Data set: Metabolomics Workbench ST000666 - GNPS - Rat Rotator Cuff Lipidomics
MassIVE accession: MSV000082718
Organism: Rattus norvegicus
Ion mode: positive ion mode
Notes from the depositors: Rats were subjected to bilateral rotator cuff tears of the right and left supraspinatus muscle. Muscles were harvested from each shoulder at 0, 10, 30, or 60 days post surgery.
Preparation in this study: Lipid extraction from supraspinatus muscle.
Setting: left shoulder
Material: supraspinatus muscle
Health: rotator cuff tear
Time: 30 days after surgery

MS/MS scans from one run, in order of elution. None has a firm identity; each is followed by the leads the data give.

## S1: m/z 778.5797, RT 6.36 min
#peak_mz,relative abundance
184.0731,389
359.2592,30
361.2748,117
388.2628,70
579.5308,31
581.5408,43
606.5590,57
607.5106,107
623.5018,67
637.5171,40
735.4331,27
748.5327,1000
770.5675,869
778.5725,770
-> Tentative composition C45H81NO7P+. A better scan would help confirm this.

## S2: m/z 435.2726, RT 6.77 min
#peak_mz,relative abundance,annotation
137.0230,28,
165.0188,160,C8H5O4+
193.0126,1000,C9H5O5+
305.1398,882,C17H21O5+
305.1649,53,
323.1444,65,
-> C25H39O6+; most likely C25H38O6 as [M+H]+. No structure assigned. Class: Benzene and substituted derivatives. (p = 0.93).
Structure candidates for C25H38O6 [M+H]+, most likely first: 2,5-bis(octoxycarbonyl)benzoic acid, CCCCCCCCOC(=O)c1ccc(C(=O)OCCCCCCCC)c(C(=O)O)c1 (0.10); 2,5-bis(2-ethylhexoxycarbonyl)benzoic acid, CCCCC(CC)COC(=O)c1ccc(C(=O)OCC(CC)CCCC)c(C(=O)O)c1 (0.09); 2,4-Di-(2-ethylhexyl) trimellitate, CCCCC(CC)COC(=O)c1ccc(C(=O)O)c(C(=O)OCC(CC)CCCC)c1 (0.06); 3,4-bis(2-ethylhexoxycarbonyl)benzoic acid, CCCCC(CC)COC(=O)c1ccc(C(=O)O)cc1C(=O)OCC(CC)CCCC (0.03); other (0.72)

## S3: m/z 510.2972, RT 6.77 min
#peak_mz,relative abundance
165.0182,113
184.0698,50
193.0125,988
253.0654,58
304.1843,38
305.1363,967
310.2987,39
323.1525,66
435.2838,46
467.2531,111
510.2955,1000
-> Tentative formulas, best first: C29H40N3O5+, score 0.10.

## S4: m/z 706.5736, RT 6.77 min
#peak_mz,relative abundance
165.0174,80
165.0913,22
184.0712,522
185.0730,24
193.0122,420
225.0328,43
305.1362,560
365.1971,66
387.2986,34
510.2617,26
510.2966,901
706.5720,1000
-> Tentative composition C39H81NO7P+. A better scan would help confirm this.

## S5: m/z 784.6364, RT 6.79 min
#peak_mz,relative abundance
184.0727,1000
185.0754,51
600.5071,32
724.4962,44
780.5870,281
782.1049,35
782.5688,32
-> A weak lead: SM 40:3;O2, C45H87N2O6P, [M+H]+. The selected precursor is its M+1 isotope peak. (p = 0.53)

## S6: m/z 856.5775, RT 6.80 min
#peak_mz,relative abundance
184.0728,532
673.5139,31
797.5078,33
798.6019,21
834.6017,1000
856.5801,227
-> Tentative composition C48H84NNaO8P+. A better scan would help confirm this. Much of the strong signal is not assigned to this ion.

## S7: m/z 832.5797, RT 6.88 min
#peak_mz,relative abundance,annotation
184.0730,725,
506.3563,21,
524.3732,37,
526.3270,17,
627.5328,26,
649.5173,130,
773.5079,132,C43H75NaO8P+ loss of C3H9N
810.6008,604,
832.5825,1000,C46H84NNaO8P+ (precursor)
-> Tentative composition C46H84NNaO8P+. Class: Glycerophospholipids. A better scan would help confirm this. (p = 0.78)

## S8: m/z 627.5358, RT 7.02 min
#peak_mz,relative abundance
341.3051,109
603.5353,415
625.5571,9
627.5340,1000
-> Tentative composition C41H71O4+.

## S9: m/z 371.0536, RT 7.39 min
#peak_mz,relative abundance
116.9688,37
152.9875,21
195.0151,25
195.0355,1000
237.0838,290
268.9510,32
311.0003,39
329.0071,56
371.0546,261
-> Reads as metal adduct ion. A better scan would help confirm this. (p = 0.76)

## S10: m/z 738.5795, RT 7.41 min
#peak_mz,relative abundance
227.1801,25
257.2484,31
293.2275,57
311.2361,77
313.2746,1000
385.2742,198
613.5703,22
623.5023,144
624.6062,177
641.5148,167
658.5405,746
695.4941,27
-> Tentative formulas, best first: C43H81NO6P+, score 0.66. Under C43H81NO6P+: main product ions: 385.2742 C25H37O3+, 313.2746 C19H37O3+, 293.2275 C22H29+.

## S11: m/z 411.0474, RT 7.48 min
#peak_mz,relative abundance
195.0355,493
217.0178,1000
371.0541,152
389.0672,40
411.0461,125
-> Tentative formulas, best first: C16H15N2O9S+, score 0.12.

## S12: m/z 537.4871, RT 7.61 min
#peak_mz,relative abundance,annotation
195.0362,60,
237.0817,25,
263.2336,21,
313.2732,230,C19H37O3+
337.2738,1000,C21H37O3+
537.4859,313,C34H65O4+ (precursor)
-> Tentative composition C34H65O4+. (p = 0.71)

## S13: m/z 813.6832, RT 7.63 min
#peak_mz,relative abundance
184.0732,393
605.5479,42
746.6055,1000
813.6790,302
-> The ion is C47H94N2O6P+.

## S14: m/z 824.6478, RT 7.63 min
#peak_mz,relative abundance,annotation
184.0731,188,
185.0763,6,
641.5465,13,
683.5975,20,C45H79O4+
708.5007,9,
746.6063,259,C42H85NO7P+ loss of C6H6
765.5424,17,
766.5828,11,
795.6573,7,
813.6213,196,
813.6804,195,
822.0447,10,
824.6472,1000,C48H91NO7P+ (precursor)
-> Tentative composition C48H91NO7P+. A better scan would help confirm this. (p = 0.70)

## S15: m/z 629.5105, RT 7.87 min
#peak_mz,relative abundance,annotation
237.2212,26,
327.2521,58,
353.2695,468,C21H37O4+
355.2847,371,C21H39O4+
381.2999,200,C23H41O4+
383.3141,41,
409.3334,37,
521.4556,233,
549.4886,360,
589.5239,22,
591.4977,116,
624.5563,28,
626.5328,1000,
629.5097,394,C38H70NaO5+ (precursor)
-> Tentative composition C38H70NaO5+. Class: Glycerolipids. This ion alone may not settle the call. (p = 0.85)
